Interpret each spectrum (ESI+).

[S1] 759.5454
strong (>30%): 89.0604 [C4H9O2+] 133.0863 [C6H13O3+] 177.1122 [C8H17O4+] 257.2477 [C16H33O2+]
medium (5-30%): 85.1024 [C6H13+] 87.0439 [C4H7O2+] 90.0638 97.1022 [C7H13+] 113.1326 [C8H17+] 117.0928 161.1199 169.1947 178.1153 213.2251 221.1362 265.1656 [C12H25O6+] 301.2764 [C18H37O3+] 759.5432 [C38H79O14+ precursor]
Annotation: Likely formula C38H78O14 ([M+H]+, ion C38H79O14+). Class: Organooxygen compounds. (p = 0.78). Observed at 265 s.
Possible structures for C38H78O14 [M+H]+ (probability): CCCCCCCCCCCCOCCOCCOCCOCCOCCOCCOCCOCCOCCOCCOCCOCCOCCO: 0.49; not listed: 0.51

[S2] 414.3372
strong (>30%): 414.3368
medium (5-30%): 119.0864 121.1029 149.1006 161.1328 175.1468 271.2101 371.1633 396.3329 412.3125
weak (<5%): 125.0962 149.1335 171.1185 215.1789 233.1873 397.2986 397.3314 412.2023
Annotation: The ion is C27H44NO2+. Observed at 221 s.

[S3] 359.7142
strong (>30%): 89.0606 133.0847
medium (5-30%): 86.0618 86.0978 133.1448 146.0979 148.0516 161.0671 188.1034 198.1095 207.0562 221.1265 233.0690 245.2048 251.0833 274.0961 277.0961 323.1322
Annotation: Low-mass fragments fit 146.0979 C10H12N+, 133.1448 C5H17N4+, 89.0606 C4H9O2+. Formula: undetermined. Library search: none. Observed at 135 s.

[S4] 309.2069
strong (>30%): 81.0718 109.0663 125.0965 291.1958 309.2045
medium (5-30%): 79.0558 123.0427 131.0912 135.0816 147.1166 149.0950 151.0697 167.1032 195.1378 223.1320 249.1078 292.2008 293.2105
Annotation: Low-mass fragments fit 135.0816 C9H11O+. Formula: undetermined. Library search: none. Observed at 181 s.

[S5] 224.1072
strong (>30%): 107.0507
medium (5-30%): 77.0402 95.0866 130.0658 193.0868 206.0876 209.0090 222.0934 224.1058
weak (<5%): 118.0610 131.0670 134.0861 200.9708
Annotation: Best ion formula, uncertain: C15H14NO+. A better scan would help confirm this. Some main peaks are unassigned, so the spectrum may be mixed. Observed at 220 s.

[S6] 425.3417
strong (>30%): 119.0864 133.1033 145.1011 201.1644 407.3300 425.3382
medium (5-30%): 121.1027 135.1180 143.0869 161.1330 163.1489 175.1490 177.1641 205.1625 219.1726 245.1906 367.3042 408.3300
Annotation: Low-mass fragments fit 163.1489 C12H19+, 161.1330 C12H17+, 143.0869 C11H11+, 135.1180 C10H15+, 119.0864 C9H11+. Formula: undetermined. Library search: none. Observed at 386 s.

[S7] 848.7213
strong (>30%): 283.2635 [C18H35O2+] 311.2951 [C20H39O2+] 848.7195 [C48H98NO10+ precursor]
medium (5-30%): 284.2681 312.2986
Annotation: Tentatively CCCCCCCCCCCCCCCCCC(=O)OCCOCCOCCOCCOCCOCCOCCOC(=O)CCCCCCCCCCCCCCC or a related isomer (C48H94O10, [M+NH4]+). Class: Glycerolipids. (p = 0.53). Observed at 599 s.
Possible structures for C48H94O10 [M+NH4]+ (probability): CCCCCCCCCCCCCCCCCC(=O)OCCOCCOCCOCCOCCOCCOCCOC(=O)CCCCCCCCCCCCCCC: 0.44; not listed: 0.56

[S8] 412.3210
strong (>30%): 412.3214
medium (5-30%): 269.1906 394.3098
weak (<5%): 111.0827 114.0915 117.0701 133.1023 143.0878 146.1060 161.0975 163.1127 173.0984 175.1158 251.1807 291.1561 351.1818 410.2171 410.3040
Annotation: The ion is C27H42NO2+. Observed at 201 s.

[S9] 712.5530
strong (>30%): 414.3034 [C26H40NO3+] 430.2935
medium (5-30%): 87.0452 [C4H7O2+] 117.0937 131.0881 135.1187 147.1186 [C11H15+] 149.1344 161.1372 185.1329 [C14H17+] 215.1798 [C16H23+] 227.1815 [C17H23+] 321.2560 339.2694 [C24H35O+] 355.2595 356.2671 415.3022 416.3138
Annotation: Best ion formula, uncertain: C44H74NO6+. (p = 0.80). Observed at 457 s.
Possible structures for C44H73NO6 [M+H]+ (probability): CCCCCC=CCC=CCCCCCCCC(=O)OC1CCC2(C)C(CCC3C2CC(O)C2(C)C(C(C)CCC(=O)NCC(=O)O)CCC32)C1: 0.22; not listed: 0.78

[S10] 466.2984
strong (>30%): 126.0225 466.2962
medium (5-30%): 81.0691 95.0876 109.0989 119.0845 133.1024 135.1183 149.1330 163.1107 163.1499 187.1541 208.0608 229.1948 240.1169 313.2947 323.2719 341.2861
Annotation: Low-mass fragments fit 149.1330 C11H17+, 135.1183 C10H15+, 133.1024 C10H13+. Formula: undetermined. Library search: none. Observed at 404 s.

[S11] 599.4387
strong (>30%): 89.0605 [C4H9O2+] 133.0857 [C6H13O3+]
medium (5-30%): 85.1009 [C6H13+] 102.0728 141.1635 [C10H21+] 161.1201 177.1129 [C8H17O4+] 221.1397 [C10H21O5+] 222.1363 239.1524 416.3423 459.2861 597.3261
weak (<5%): 87.0449 [C4H7O2+] 107.0700 [C4H11O3+] 131.0908 283.1683 460.2917
Annotation: [M+H]+ of C30H62O11; probably PPG (10), CC(O)COC(C)COC(C)COC(C)COC(C)COC(C)COC(C)COC(C)COC(C)COC(C)CO or a near isomer. Class: Organooxygen compounds. A better scan would help confirm this. (p = 0.87). Observed at 230 s.
Possible structures for C30H62O11 [M+H]+ (probability): PPG (10), CC(O)COC(C)COC(C)COC(C)COC(C)COC(C)COC(C)COC(C)COC(C)COC(C)CO: 0.41; CC(O)COC(C)COC(C)COC(C)COC(C)COCC(C)OCC(C)OCC(C)OCC(C)OCC(C)O: 0.07; not listed: 0.52

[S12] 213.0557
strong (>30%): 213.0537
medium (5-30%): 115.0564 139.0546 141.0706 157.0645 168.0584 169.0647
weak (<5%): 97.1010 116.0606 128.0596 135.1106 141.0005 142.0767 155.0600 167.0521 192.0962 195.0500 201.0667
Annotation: Low-mass fragments fit 141.0706 C11H9+. Formula: undetermined. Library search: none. Observed at 192 s.

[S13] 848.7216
strong (>30%): 283.2639 [C18H35O2+] 311.2951 [C20H39O2+] 848.7211 [C48H98NO10+ precursor]
medium (5-30%): 284.2676 312.2993
weak (<5%): 285.2676 443.3829 808.0004
Annotation: Tentatively CCCCCCCCCCCCCCCCCC(=O)OCCOCCOCCOCCOCCOCCOCCOC(=O)CCCCCCCCCCCCCCC or a related isomer (C48H94O10, [M+NH4]+). (p = 0.53). Observed at 709 s.
Possible structures for C48H94O10 [M+NH4]+ (probability): CCCCCCCCCCCCCCCCCC(=O)OCCOCCOCCOCCOCCOCCOCCOC(=O)CCCCCCCCCCCCCCC: 0.44; not listed: 0.56

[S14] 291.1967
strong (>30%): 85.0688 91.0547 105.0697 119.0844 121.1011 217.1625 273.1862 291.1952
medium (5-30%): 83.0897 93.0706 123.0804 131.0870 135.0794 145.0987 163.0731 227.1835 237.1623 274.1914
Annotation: Losses from the precursor: H2O to 273.1862. Low-mass fragments fit 121.1011 C9H13+, 105.0697 C8H9+, 93.0706 C7H9+, 91.0547 C7H7+. Formula: undetermined. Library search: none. Observed at 193 s.

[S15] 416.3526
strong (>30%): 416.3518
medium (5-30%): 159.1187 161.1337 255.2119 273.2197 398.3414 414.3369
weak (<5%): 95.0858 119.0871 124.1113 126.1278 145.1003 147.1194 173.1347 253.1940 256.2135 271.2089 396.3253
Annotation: Low-mass fragments fit 161.1337 C12H17+, 126.1278 C8H16N+, 95.0858 C7H11+. Formula: undetermined. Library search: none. Observed at 233 s.

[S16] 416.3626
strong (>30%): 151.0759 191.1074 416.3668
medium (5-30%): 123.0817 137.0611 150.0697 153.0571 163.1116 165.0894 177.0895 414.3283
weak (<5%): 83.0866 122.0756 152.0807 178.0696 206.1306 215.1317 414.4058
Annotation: Low-mass fragments fit 137.0611 C8H9O2+, 123.0817 C8H11O+. Formula: undetermined. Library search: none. Observed at 482 s.

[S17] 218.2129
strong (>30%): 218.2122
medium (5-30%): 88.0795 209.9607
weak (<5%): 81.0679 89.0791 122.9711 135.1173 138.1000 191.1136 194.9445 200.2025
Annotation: Best ion formula, uncertain: C12H28NO2+. A better scan would help confirm this. Observed at 143 s.

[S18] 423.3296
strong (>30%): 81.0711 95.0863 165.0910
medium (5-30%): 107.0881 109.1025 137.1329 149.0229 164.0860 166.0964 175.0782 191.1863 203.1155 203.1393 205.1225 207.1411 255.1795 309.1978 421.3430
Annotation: Low-mass fragments fit 137.1329 C10H17+, 109.1025 C8H13+, 95.0863 C7H11+. Formula: undetermined. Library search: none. Observed at 476 s.

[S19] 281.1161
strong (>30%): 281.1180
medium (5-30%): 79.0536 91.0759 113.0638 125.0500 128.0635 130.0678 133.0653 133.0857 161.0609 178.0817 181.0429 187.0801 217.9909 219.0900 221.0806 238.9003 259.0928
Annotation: Low-mass fragments fit 91.0759 C4H11O2+. Formula: undetermined. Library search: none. Observed at 152 s.

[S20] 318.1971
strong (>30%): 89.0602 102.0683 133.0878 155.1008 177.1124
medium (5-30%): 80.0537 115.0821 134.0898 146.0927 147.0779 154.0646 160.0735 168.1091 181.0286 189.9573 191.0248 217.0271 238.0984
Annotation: Low-mass fragments fit 146.0927 C5H12N3O2+, 89.0602 C4H9O2+. Formula: undetermined. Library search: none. Observed at 123 s.

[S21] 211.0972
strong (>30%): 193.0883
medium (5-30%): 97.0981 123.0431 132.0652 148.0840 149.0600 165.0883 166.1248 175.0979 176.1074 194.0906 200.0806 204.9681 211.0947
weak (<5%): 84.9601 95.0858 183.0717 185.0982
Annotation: The ion is C11H15O4+. A better scan would help confirm this. Observed at 115 s.

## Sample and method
Source: Homo sapiens
Instrument: maXis
Study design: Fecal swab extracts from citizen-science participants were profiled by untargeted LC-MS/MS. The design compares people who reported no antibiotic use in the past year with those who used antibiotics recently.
Method: RP C18 LC-MS/MS positive, maXis qTOF
Material: feces (swab extract)
Extract: 90% ethanol
Dataset: AMG 500 antibiotics 09222016
Repository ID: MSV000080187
